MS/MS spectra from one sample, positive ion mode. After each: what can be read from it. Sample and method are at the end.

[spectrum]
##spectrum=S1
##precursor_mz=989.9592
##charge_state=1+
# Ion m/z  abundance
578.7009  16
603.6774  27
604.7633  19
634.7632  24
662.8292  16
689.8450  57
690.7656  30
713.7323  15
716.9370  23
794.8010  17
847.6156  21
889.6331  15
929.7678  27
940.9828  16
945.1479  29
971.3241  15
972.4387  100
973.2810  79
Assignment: Ion formula probably C63H125N2O5+. Another ion of the same compound would help confirm this. RT 74.3 min.

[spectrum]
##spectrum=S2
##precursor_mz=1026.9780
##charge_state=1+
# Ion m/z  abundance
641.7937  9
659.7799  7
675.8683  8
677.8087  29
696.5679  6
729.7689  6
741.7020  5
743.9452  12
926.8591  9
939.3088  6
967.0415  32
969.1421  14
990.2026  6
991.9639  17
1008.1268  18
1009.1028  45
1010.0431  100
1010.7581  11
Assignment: Ion formula probably C67H128NO5+. Another ion of the same compound would help confirm this. RT 74.5 min.

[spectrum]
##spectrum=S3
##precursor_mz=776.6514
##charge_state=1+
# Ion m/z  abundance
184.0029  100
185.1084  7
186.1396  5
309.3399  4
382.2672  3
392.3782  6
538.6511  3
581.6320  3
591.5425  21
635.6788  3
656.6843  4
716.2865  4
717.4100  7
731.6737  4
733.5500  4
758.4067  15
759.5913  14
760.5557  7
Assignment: Ion formula probably C44H91NO7P+. A better scan would help confirm this. RT 76.7 min.

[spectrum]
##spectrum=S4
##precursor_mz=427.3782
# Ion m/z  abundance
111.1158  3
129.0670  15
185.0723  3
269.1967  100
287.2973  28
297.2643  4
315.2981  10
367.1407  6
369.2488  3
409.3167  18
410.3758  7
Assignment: The ion is C26H51O4+. A better scan would help confirm this. Much of the strong signal is not assigned to this ion. RT 77.0 min.

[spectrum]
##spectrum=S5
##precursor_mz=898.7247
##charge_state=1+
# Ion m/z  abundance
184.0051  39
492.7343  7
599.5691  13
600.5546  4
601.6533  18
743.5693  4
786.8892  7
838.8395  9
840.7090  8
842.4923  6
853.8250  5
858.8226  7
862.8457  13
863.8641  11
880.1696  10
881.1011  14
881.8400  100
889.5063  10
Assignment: Ion formula probably C52H101NO8P+. A better scan would help confirm this. RT 77.3 min.

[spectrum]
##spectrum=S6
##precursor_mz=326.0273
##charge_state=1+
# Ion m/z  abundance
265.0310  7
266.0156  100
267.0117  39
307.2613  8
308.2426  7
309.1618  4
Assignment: Reads as inorganic or metal-containing ion. A better scan would help confirm this. (p = 0.78). RT 77.3 min.

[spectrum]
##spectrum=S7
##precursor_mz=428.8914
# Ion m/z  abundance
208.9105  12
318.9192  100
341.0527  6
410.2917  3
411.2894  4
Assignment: The ion is C9H16Cl6O4P+. A better scan would help confirm this. RT 77.9 min.

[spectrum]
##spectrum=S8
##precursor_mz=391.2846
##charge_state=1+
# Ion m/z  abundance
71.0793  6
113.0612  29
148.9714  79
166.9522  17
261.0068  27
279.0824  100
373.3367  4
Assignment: Ion formula probably C24H39O4+. Another ion of the same compound would help confirm this. Much of the strong signal is not assigned to this ion. RT 78.0 min.

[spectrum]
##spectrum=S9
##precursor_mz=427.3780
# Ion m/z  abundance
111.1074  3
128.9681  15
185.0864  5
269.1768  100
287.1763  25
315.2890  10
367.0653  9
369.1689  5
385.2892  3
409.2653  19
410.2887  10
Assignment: Ion formula probably C26H51O4+. Much of the strong signal is not assigned to this ion. RT 78.1 min.

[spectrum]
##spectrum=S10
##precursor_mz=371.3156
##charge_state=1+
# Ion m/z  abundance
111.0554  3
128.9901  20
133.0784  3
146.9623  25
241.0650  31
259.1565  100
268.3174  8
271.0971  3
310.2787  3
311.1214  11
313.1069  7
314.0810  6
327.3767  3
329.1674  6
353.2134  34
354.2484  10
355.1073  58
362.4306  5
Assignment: The ion is C22H43O4+. A better scan would help confirm this. Much of the strong signal is not assigned to this ion. RT 78.2 min.

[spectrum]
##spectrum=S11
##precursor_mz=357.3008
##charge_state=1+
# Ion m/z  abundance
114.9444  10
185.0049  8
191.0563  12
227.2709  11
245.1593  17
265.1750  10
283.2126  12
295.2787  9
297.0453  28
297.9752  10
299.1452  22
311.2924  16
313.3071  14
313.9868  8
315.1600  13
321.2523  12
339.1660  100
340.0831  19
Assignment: Ion formula probably C21H41O4+. A better scan would help confirm this. Much of the strong signal is not assigned to this ion. RT 78.7 min.

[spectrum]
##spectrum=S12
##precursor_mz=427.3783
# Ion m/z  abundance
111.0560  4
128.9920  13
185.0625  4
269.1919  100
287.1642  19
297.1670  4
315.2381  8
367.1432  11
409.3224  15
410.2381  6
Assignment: The ion is C26H51O4+. A better scan would help confirm this. Much of the strong signal is not assigned to this ion. RT 79.2 min.

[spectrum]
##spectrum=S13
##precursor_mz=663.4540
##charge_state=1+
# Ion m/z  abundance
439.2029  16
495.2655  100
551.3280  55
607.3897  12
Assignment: [M+H]+ of C42H63O4P, probably Tris(2,4-di-tert-butylphenyl)phosphate, CC(C)(C)c1ccc(OP(=O)(Oc2ccc(C(C)(C)C)cc2C(C)(C)C)Oc2ccc(C(C)(C)C)cc2C(C)(C)C)c(C(C)(C)C)c1. Class: Organic phosphoric acids and derivatives. (p = 0.80). RT 79.2 min.
Chance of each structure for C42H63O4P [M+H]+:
Tris(2,4-di-tert-butylphenyl)phosphate, CC(C)(C)c1ccc(OP(=O)(Oc2ccc(C(C)(C)C)cc2C(C)(C)C)Oc2ccc(C(C)(C)C)cc2C(C)(C)C)c(C(C)(C)C)c1: 0.80
tris(3,5-ditert-butylphenyl) phosphate, CC(C)(C)c1cc(OP(=O)(Oc2cc(C(C)(C)C)cc(C(C)(C)C)c2)Oc2cc(C(C)(C)C)cc(C(C)(C)C)c2)cc(C(C)(C)C)c1: 0.04
other: 0.16

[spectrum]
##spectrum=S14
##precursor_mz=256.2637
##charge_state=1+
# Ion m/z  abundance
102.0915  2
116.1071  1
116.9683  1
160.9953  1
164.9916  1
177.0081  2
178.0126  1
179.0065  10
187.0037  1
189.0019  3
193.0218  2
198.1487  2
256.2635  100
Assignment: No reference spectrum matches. No confident formula. By mass alone: 116.1071 C6H14NO+, 102.0915 C5H12NO+. RT 80.6 min.

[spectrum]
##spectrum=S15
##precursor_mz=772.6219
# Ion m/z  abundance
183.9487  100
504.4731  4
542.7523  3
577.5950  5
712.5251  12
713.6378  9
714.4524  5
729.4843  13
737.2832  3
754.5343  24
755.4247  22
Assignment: Ion formula probably C44H87NO7P+. Much of the strong signal is not assigned to this ion. RT 80.6 min.

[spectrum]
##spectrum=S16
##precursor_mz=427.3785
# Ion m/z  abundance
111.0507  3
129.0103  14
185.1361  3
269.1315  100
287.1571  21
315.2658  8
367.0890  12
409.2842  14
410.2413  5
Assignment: The ion is C26H51O4+. A better scan would help confirm this. Much of the strong signal is not assigned to this ion. RT 81.3 min.

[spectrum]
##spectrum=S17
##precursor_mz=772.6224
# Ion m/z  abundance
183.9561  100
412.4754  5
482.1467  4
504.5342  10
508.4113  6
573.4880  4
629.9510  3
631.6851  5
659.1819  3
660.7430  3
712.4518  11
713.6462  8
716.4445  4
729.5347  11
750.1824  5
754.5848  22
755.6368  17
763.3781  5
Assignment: Ion formula probably C44H87NO7P+. RT 81.7 min.

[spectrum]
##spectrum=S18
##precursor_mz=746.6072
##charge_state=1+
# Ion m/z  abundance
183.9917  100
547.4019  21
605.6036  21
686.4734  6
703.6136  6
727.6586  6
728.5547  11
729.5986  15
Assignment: Ion formula probably C42H85NO7P+. (p = 0.65). RT 82.3 min.

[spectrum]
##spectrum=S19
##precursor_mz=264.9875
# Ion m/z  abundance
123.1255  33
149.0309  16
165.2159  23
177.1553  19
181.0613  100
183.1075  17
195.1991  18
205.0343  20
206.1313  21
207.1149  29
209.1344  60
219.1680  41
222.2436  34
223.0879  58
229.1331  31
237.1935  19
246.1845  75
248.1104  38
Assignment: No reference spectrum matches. No confident formula. RT 82.4 min.

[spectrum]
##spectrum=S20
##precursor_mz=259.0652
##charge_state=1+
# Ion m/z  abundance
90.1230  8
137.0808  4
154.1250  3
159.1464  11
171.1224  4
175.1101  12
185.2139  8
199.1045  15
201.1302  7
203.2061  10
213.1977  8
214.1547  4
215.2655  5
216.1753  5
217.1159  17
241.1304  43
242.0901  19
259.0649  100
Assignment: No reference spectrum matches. No confident formula. RT 82.6 min.

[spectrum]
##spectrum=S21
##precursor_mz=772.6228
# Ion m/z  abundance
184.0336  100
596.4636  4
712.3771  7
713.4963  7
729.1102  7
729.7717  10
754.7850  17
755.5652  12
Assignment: Ion formula probably C44H87NO7P+. A better scan would help confirm this. Much of the strong signal is not assigned to this ion. RT 82.7 min.

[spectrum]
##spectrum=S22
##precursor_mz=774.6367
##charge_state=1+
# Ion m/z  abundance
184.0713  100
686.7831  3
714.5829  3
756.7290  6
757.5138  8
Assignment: Ion formula probably C44H89NO7P+. RT 83.2 min.

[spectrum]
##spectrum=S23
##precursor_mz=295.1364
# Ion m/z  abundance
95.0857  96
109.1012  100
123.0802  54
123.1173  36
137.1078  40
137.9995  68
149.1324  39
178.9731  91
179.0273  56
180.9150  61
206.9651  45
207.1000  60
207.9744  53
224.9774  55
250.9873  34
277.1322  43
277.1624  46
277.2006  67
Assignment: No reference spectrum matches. No confident formula. By mass alone: 123.0802 C8H11O+, 109.1012 C8H13+, 95.0857 C7H11+. RT 84.4 min.

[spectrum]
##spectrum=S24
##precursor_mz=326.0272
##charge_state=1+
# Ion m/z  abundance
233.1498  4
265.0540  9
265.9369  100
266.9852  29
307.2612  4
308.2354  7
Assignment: Reads as inorganic or metal-containing ion. A better scan would help confirm this. (p = 0.78). RT 84.8 min.

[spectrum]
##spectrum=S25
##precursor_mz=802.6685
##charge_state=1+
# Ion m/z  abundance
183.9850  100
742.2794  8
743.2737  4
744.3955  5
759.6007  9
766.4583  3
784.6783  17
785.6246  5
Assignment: Ion formula probably C46H93NO7P+. A better scan would help confirm this. Much of the strong signal is not assigned to this ion. RT 84.8 min.

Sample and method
Source: Homo sapiens
MS platform: LTQ Orbitrap Velos
Extract: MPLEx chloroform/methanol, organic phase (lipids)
Treatment: pandemic H1N1 influenza virus (Cal04)
Strain: Calu-3
Material: cultured lung cells, lipid extract
Method: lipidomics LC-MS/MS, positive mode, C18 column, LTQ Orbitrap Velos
Time: 0 h
Title: Human Calu-3 cell lipidome response to H1N1
Repository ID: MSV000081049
